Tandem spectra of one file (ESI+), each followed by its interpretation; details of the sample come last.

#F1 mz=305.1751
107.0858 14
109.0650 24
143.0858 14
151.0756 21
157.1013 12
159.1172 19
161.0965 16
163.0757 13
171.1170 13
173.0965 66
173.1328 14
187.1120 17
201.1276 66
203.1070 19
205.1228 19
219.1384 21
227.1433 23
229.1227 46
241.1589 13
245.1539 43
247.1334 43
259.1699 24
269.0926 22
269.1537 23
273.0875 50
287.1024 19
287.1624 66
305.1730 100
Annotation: Losses from the precursor: 2 H2O to 269.1537, CH2O2 to 259.1699, C2H4O2 to 245.1539, C6H10O4 to 159.1172. Small ions: 173.1328 C13H17+, 171.1170 C13H15+, 159.1172 C12H15+, 157.1013 C12H13+, 151.0756 C9H11O2+, 143.0858 C11H11+, 109.0650 C7H9O+, 107.0858 C8H11+. tR 7.4 min.

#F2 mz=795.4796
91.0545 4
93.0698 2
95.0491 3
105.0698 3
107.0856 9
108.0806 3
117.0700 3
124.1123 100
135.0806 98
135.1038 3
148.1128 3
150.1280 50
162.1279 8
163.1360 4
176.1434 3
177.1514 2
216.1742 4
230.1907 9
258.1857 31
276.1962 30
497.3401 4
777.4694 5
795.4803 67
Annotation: Small ions: 162.1279 C11H16N+, 150.1280 C10H16N+, 135.0806 C9H11O+, 124.1123 C8H14N+, 107.0856 C8H11+. tR 7.5 min.

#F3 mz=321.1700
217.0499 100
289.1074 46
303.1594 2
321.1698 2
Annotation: Ion formula C18H25O5+; adduct and structure open. A better scan would help confirm this. Some main peaks are unassigned, so the spectrum may be mixed. tR 7.5 min.

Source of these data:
Source given for the study: Ocean Environmental Samples
Instrument: Q Exactive
Study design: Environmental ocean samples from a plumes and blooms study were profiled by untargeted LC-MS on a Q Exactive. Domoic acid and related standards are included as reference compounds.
Method: Q Exactive LC-MS
Data set: 220420 PlumesBlooms EnvMetabOrbi
